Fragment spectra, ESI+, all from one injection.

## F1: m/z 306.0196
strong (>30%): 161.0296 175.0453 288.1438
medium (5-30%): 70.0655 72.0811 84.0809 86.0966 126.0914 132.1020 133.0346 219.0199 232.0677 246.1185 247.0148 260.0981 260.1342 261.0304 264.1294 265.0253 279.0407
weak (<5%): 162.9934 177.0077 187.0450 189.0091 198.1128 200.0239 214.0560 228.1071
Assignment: Small ions: 86.0966 C5H12N+, 84.0809 C5H10N+, 72.0811 C4H10N+, 70.0655 C4H8N+. Retention time: 19 s.

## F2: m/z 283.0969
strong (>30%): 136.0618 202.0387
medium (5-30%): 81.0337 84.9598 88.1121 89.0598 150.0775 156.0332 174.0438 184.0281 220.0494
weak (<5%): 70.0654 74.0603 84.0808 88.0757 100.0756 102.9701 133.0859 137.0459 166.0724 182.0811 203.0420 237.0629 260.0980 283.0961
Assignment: Reads as calcium adduct ion (CaC11H19N2O4+). Estimated probability 0.77. Retention time: 31 s.

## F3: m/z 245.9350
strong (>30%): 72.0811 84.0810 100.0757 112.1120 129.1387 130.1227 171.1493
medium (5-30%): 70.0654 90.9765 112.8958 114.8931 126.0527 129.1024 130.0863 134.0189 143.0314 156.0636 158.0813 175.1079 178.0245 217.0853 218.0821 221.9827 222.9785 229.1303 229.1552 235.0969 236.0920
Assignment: Not annotated. Retention time: 15 s.

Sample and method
Source: Homo sapiens
Mass spectrometer: Q Exactive
Study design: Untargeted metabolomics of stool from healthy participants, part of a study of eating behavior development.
Extract: ethanol-water (9:1)
Material: stool
Method: C18 RP-UHPLC, Q Exactive, positive mode
Clinical group: healthy
Study: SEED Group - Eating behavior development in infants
